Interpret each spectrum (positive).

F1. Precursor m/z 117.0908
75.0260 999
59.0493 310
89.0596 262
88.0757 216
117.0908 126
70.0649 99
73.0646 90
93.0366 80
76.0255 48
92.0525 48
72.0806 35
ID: The ion is C6H13O2+. Another ion of the same compound would help confirm this. Much of the strong signal is not assigned to this ion. RT = 517 s

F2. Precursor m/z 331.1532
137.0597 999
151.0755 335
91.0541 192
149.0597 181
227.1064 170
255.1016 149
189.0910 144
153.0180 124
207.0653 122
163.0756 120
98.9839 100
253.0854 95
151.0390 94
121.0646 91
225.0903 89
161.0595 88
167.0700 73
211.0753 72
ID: C19H23O5+; most likely C19H22O5 as [M+H]+. No structure assigned. (p = 0.85). RT = 532 s.
Peak formulas, by exact mass: 255.1016 C16H15O3+; 253.0854 C16H13O3+; 227.1064 C15H15O2+; 225.0903 C15H13O2+; 211.0753 C14H11O2+; 207.0653 C11H11O4+; 189.0910 C12H13O2+; 167.0700 C9H11O3+; 163.0756 C10H11O2+; 161.0595 C10H9O2+; 153.0180 C7H5O4+; 151.0755 C9H11O2+; 151.0390 C8H7O3+; 149.0597 C9H9O2+; 137.0597 C8H9O2+; 121.0646 C8H9O+; 91.0541 C7H7+

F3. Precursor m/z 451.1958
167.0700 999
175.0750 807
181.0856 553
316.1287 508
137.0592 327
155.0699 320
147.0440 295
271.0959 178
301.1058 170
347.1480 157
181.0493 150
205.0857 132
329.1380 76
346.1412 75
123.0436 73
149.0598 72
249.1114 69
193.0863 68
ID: C23H31O9+; most likely C23H30O9 as [M+H]+. No structure assigned. (p = 0.88). RT = 515 s.
Peak formulas, by exact mass: 347.1480 C19H23O6+; 329.1380 C19H21O5+; 316.1287 C18H20O5+•; 301.1058 C17H17O5+; 271.0959 C16H15O4+; 249.1114 C14H17O4+; 205.0857 C12H13O3+; 193.0863 C11H13O3+; 181.0856 C10H13O3+; 181.0493 C9H9O4+; 175.0750 C11H11O2+; 167.0700 C9H11O3+; 155.0699 C8H11O3+; 149.0598 C9H9O2+; 147.0440 C9H7O2+; 137.0592 C8H9O2+; 123.0436 C7H7O2+

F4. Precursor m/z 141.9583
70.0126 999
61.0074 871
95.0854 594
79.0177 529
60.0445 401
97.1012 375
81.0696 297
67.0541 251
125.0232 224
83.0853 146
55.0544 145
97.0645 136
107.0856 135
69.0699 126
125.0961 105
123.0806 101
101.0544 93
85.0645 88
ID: Formula: undetermined. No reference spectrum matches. RT = 522 s

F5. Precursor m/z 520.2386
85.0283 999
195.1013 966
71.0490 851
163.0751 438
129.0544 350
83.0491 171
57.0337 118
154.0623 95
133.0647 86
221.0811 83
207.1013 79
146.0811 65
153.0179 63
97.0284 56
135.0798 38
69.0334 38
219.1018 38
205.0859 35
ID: Tentatively C=CCc1cc(OC)c(OC2OC(COC3OC(C)C(O)C(O)C3O)C(O)C(O)C2O)c(OC)c1 or a related isomer (C23H34O12, [M+NH4]+). Class: Organooxygen compounds. (p = 0.52). RT = 534 s.
Peak formulas, by exact mass: 221.0811 C12H13O4+; 207.1013 C12H15O3+; 195.1013 C11H15O3+; 163.0751 C10H11O2+; 153.0179 C7H5O4+; 133.0647 C9H9O+; 129.0544 C6H9O3+; 97.0284 C5H5O2+; 85.0283 C4H5O2+; 83.0491 C5H7O+; 71.0490 C4H7O+; 57.0337 C3H5O+
Structure candidates for C23H34O12 [M+NH4]+, most likely first: C=CCc1cc(OC)c(OC2OC(COC3OC(C)C(O)C(O)C3O)C(O)C(O)C2O)c(OC)c1: 38%; something else: 62%

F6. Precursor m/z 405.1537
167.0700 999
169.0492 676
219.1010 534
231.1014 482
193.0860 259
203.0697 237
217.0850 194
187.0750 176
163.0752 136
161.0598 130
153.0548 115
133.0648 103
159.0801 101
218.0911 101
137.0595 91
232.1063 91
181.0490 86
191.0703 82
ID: C21H25O8+; most likely C21H24O8 as [M+H]+. No structure assigned. (p = 0.88). RT = 525 s.
Peak formulas, by exact mass: 231.1014 C14H15O3+; 219.1010 C13H15O3+; 217.0850 C13H13O3+; 203.0697 C12H11O3+; 193.0860 C11H13O3+; 191.0703 C11H11O3+; 187.0750 C12H11O2+; 181.0490 C9H9O4+; 169.0492 C8H9O4+; 167.0700 C9H11O3+; 163.0752 C10H11O2+; 161.0598 C10H9O2+; 159.0801 C11H11O+; 153.0548 C8H9O3+; 137.0595 C8H9O2+; 133.0648 C9H9O+

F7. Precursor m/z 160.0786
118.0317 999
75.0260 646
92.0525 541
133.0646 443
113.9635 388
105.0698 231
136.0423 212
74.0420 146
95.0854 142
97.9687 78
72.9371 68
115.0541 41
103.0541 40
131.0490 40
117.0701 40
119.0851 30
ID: Precursor loses C3H6 to 118.0317. Fragments with one fitting formula: 95.0854 C7H11+. Ranked ion formulas (unconfirmed): C7H14NOS+ (score 0.33, explains 40%). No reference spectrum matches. RT = 511 s

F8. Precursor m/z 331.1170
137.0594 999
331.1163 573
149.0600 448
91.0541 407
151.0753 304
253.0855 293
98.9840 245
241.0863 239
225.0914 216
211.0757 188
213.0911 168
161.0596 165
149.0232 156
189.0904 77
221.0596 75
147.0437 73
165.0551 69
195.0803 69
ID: C18H19O6+; most likely C18H18O6 as [M+H]+. No structure assigned. A better scan would help confirm this. (p = 0.82). RT = 510 s.
Peak formulas, by exact mass: 331.1163 C18H19O6+ precursor; 253.0855 C16H13O3+; 241.0863 C15H13O3+; 225.0914 C15H13O2+; 221.0596 C15H9O2+; 213.0911 C14H13O2+; 211.0757 C14H11O2+; 195.0803 C14H11O+; 189.0904 C12H13O2+; 165.0551 C9H9O3+; 161.0596 C10H9O2+; 151.0753 C9H11O2+; 149.0600 C9H9O2+; 149.0232 C8H5O3+; 147.0437 C9H7O2+; 137.0594 C8H9O2+; 91.0541 C7H7+

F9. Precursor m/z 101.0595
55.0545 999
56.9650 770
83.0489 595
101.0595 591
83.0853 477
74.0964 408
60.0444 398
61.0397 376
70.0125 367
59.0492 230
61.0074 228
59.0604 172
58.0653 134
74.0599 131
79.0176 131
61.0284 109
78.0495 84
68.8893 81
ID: C5H9O2+; most likely C5H8O2 as [M+H]+. No structure assigned. RT = 523 s

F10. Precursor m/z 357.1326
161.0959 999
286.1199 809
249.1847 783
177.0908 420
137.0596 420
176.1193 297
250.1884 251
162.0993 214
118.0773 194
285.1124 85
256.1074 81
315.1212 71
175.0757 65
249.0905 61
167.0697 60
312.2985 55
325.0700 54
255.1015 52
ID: C20H21O6+; most likely C20H20O6 as [M+H]+. No structure assigned. (p = 0.78). RT = 533 s.
Peak formulas, by exact mass: 315.1212 C18H19O5+; 286.1199 C17H18O4+•; 285.1124 C17H17O4+; 255.1015 C16H15O3+; 249.0905 C17H13O2+; 177.0908 C11H13O2+; 176.1193 C12H16O+•; 175.0757 C11H11O2+; 167.0697 C9H11O3+; 161.0959 C11H13O+; 137.0596 C8H9O2+; 118.0773 C9H10+•
Structure candidates, most likely first: Conidendrin, COc1cc(C2c3cc(O)c(OC)cc3CC3C(=O)OCC32)ccc1O as [M+H]+: 37%; Acutissimalignan b, COc1cc(C=C2C(=O)OCC2Cc2ccc(O)c(OC)c2)ccc1O as [M+H]+: 6%; Hydroxymatairesinol, COc1cc(CC2C(=O)OCC2C(O)c2ccc(O)c(OC)c2)ccc1O as [M+H-H2O]+: 5%; Pluviatolide, COc1cc(CC2C(=O)OCC2Cc2ccc3c(c2)OCO3)ccc1O as [M+H]+: 4%; Balanophonin, COc1cc(C2Oc3c(OC)cc(C=CC=O)cc3C2CO)ccc1O as [M+H]+: 3%; something else: 45%

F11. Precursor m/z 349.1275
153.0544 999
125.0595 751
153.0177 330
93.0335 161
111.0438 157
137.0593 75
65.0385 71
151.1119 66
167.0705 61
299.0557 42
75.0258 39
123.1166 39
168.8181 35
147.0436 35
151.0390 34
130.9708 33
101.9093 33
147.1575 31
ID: C18H21O7+; most likely C18H20O7 as [M+H]+. No structure assigned. (p = 0.83). RT = 511 s.
Peak formulas, by exact mass: 167.0705 C9H11O3+; 153.0544 C8H9O3+; 153.0177 C7H5O4+; 151.1119 C10H15O+; 137.0593 C8H9O2+; 125.0595 C7H9O2+; 111.0438 C6H7O2+; 93.0335 C6H5O+; 65.0385 C5H5+
Structure candidates for C18H20O7 [M+H]+, most likely first: COc1cc(C(O)C(CO)Oc2ccc(C=O)cc2OC)ccc1O: 16%; COc1cc(C2Oc3cc(CO)cc(OC)c3OC2CO)ccc1O: 5%; something else: 79%

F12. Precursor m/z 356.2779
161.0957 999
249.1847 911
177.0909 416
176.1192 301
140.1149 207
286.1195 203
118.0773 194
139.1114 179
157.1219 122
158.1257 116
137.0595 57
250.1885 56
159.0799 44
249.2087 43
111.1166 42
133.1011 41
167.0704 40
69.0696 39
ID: [M+NH4]+ of C20H34O4; best candidate, uncertain: 1,4-bis(2-tert-butylperoxypropan-2-yl)benzene, CC(C)(C)OOC(C)(C)c1ccc(C(C)(C)OOC(C)(C)C)cc1. (p = 0.54). RT = 526 s.
Peak formulas, by exact mass: 177.0909 C11H13O2+; 176.1192 C12H16O+•; 167.0704 C9H11O3+; 161.0957 C11H13O+; 159.0799 C11H11O+; 157.1219 C9H17O2+; 139.1114 C9H15O+; 137.0595 C8H9O2+; 133.1011 C10H13+; 118.0773 C9H10+•; 111.1166 C8H15+
Structure candidates for C20H34O4 [M+NH4]+, most likely first: 1,4-bis(2-tert-butylperoxypropan-2-yl)benzene, CC(C)(C)OOC(C)(C)c1ccc(C(C)(C)OOC(C)(C)C)cc1: 54%; something else: 46%

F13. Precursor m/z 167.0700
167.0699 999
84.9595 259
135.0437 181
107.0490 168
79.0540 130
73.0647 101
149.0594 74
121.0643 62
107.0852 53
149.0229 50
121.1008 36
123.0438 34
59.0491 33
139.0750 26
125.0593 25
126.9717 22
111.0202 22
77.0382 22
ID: The ion is C9H11O3+. Possibly formed in the source. (p = 1.00). RT = 530 s.
Peak formulas, by exact mass: 167.0699 C9H11O3+ precursor; 149.0594 C9H9O2+; 139.0750 C8H11O2+; 135.0437 C8H7O2+; 125.0593 C7H9O2+; 123.0438 C7H7O2+; 121.0643 C8H9O+; 107.0490 C7H7O+; 79.0540 C6H7+; 77.0382 C6H5+; 59.0491 C3H7O+

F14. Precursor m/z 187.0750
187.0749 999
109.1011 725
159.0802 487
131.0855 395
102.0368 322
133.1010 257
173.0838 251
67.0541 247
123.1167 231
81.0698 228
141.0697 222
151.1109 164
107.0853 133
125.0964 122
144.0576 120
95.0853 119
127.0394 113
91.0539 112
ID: The ion is C12H11O2+. RT = 515 s

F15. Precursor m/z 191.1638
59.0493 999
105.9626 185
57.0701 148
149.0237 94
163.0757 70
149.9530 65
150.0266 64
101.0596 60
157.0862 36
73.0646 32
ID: C10H23O3+; most likely C10H22O3 as [M+H]+. No structure assigned. (p = 0.90). RT = 513 s.
Peak formulas, by exact mass: 101.0596 C5H9O2+; 59.0493 C3H7O+; 57.0701 C4H9+
Structure candidates for C10H22O3 [M+H]+, most likely first: 1-(1-butoxypropan-2-yloxy)propan-2-ol, CCCCOCC(C)OCC(C)O: 20%; 2-(2-butoxypropoxy)propan-1-ol, CCCCOC(C)COC(C)CO: 4%; something else: 76%

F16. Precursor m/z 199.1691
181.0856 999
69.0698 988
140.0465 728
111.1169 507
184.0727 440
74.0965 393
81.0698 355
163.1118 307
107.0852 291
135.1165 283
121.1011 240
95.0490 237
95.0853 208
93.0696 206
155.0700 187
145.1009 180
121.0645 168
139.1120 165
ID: Fragments with one fitting formula: 139.1120 C9H15O+, 111.1169 C8H15+, 95.0853 C7H11+, 81.0698 C6H9+, 69.0698 C5H9+. Formula: undetermined. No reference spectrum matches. RT = 520 s

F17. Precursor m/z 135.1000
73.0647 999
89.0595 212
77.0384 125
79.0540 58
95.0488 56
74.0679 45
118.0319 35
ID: C6H15O3+; most likely C6H14O3 as [M+H]+. No structure assigned. (p = 0.84). RT = 518 s.
Peak formulas, by exact mass: 89.0595 C4H9O2+; 73.0647 C4H9O+
Structure candidates for C6H14O3 [M+H]+, most likely first: 2-(2-Ethoxyethoxy)ethanol, CCOCCOCCO: 22%; something else: 78%

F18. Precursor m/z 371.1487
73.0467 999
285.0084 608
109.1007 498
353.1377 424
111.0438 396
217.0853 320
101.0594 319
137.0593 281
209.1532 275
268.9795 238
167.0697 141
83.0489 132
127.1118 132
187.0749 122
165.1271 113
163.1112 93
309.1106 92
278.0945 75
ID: Tentative composition C21H23O6+. (p = 0.64). RT = 511 s.
Peak formulas, by exact mass: 353.1377 C21H21O5+; 309.1106 C19H17O4+; 217.0853 C13H13O3+; 187.0749 C12H11O2+; 167.0697 C9H11O3+; 165.1271 C11H17O+; 163.1112 C11H15O+; 137.0593 C8H9O2+; 127.1118 C8H15O+; 111.0438 C6H7O2+; 109.1007 C8H13+; 101.0594 C5H9O2+; 83.0489 C5H7O+

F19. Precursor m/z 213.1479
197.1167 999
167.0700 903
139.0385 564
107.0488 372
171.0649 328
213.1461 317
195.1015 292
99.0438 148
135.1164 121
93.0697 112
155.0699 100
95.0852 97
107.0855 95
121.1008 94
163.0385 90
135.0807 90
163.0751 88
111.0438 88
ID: Tentative composition C12H21O3+. This spectrum alone may not be enough to confirm it. RT = 523 s

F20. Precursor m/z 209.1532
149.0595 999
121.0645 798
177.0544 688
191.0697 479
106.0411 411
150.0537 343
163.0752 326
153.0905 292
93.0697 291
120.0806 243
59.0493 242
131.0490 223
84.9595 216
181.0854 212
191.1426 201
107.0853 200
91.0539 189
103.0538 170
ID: Precursor loses H2O to 191.1426, C4H8 to 153.0905. Fragments with one fitting formula: 107.0853 C8H11+, 93.0697 C7H9+, 91.0539 C7H7+, 59.0493 C3H7O+. Commonly read as 91.0539 (benzyl or tropylium), though other structures fit. Formula: undetermined. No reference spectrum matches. RT = 513 s

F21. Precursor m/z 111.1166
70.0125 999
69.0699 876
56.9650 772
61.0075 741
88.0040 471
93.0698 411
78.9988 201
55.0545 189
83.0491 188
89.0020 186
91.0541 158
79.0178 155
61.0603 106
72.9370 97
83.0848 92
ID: Tentative composition C8H15+. Possibly formed in the source. RT = 519 s

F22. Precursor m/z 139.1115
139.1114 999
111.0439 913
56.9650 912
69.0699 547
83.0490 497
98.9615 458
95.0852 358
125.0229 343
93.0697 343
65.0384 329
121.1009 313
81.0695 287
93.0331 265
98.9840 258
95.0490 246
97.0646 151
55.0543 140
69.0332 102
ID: The ion is C9H15O+. (p = 0.98). RT = 532 s.
Peak formulas, by exact mass: 139.1114 C9H15O+ precursor; 121.1009 C9H13+; 97.0646 C6H9O+; 95.0852 C7H11+; 95.0490 C6H7O+; 93.0697 C7H9+; 83.0490 C5H7O+; 81.0695 C6H9+; 69.0699 C5H9+; 69.0332 C4H5O+; 65.0384 C5H5+; 55.0543 C4H7+

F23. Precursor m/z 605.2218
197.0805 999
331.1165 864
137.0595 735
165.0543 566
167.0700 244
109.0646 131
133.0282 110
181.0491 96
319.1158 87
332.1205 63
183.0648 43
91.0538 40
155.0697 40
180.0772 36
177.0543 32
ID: C30H37O13+; most likely C30H36O13 as [M+H]+. No structure assigned. (p = 0.88). RT = 535 s.
Peak formulas, by exact mass: 331.1165 C18H19O6+; 319.1158 C17H19O6+; 197.0805 C10H13O4+; 183.0648 C9H11O4+; 181.0491 C9H9O4+; 167.0700 C9H11O3+; 165.0543 C9H9O3+; 137.0595 C8H9O2+; 133.0282 C8H5O2+; 109.0646 C7H9O+

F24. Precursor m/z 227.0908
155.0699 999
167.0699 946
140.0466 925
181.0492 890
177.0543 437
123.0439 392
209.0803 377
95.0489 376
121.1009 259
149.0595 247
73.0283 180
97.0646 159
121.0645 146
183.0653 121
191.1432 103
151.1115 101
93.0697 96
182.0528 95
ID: Tentatively COc1cc(C(=O)CCO)cc(OC)c1O or a related isomer (C11H14O5, [M+H]+). Class: Organooxygen compounds. (p = 0.51). RT = 529 s.
Peak formulas, by exact mass: 209.0803 C11H13O4+; 183.0653 C9H11O4+; 181.0492 C9H9O4+; 177.0543 C10H9O3+; 167.0699 C9H11O3+; 155.0699 C8H11O3+; 149.0595 C9H9O2+; 140.0466 C7H8O3+•; 123.0439 C7H7O2+; 121.1009 C9H13+; 121.0645 C8H9O+; 97.0646 C6H9O+; 95.0489 C6H7O+; 93.0697 C7H9+; 73.0283 C3H5O2+
Structure candidates for C11H14O5 [M+H]+, most likely first: COc1cc(C(=O)CCO)cc(OC)c1O: 16%; something else: 84%

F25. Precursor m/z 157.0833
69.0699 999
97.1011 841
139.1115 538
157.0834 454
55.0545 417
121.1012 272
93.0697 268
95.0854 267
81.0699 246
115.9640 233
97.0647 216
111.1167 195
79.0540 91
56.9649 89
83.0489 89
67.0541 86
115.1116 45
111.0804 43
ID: C6H14NaO3+; most likely C6H14O3 as [M+Na]+. No structure assigned. Much of the strong signal is not assigned to this ion. RT = 526 s

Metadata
Organisms in the study include: Bacteria, Fungi
MS platform: Q Exactive Plus
This injection: extract: 50% methanol soak; method: reverse phase LC-MS/MS, Q Exactive Plus; material: wood shavings extract
Title: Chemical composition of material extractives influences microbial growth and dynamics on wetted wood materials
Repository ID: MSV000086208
